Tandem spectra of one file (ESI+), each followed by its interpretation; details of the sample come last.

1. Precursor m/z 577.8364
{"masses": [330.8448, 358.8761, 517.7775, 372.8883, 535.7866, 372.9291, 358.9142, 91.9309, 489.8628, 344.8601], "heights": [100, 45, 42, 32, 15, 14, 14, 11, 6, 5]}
Likely inorganic or metal-containing ion. Retention time: 17.5 min.

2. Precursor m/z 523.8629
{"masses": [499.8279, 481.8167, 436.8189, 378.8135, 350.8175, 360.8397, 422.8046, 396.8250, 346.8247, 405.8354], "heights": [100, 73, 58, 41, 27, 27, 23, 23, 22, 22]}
Likely inorganic or metal-containing ion. Retention time: 17.6 min.

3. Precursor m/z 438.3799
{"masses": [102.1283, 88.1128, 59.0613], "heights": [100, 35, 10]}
Tentative formulas, best first: C24H48N5O2+ 0.42. Small ions: 102.1283 C6H16N+, 88.1128 C5H14N+, 59.0613 C2H7N2+. Retention time: 18.1 min.

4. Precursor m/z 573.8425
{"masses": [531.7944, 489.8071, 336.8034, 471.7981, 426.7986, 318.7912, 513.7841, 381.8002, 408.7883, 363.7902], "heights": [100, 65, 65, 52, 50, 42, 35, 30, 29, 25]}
Likely inorganic or metal-containing ion. Retention time: 18.1 min.

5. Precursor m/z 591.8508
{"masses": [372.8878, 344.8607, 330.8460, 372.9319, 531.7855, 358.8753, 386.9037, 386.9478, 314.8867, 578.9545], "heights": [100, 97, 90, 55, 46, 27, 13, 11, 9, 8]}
Likely inorganic or metal-containing ion. Retention time: 17.4 min.

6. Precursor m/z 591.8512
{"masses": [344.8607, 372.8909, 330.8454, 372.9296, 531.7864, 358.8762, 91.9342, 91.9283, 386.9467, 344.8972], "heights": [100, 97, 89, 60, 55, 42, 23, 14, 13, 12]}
Likely inorganic or metal-containing ion. Retention time: 18.2 min.

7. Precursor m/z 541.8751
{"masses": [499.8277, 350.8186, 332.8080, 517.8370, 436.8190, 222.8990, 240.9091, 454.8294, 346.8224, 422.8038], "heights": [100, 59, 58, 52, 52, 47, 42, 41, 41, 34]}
Likely inorganic or metal-containing ion. Retention time: 18.1 min.

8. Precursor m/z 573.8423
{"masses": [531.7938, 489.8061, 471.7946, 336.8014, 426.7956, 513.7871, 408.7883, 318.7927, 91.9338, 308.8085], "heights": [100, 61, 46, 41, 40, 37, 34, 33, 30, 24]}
Likely inorganic or metal-containing ion. Retention time: 17.4 min.

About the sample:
Source: Homo sapiens
MS platform: Q-Exactive
Preparation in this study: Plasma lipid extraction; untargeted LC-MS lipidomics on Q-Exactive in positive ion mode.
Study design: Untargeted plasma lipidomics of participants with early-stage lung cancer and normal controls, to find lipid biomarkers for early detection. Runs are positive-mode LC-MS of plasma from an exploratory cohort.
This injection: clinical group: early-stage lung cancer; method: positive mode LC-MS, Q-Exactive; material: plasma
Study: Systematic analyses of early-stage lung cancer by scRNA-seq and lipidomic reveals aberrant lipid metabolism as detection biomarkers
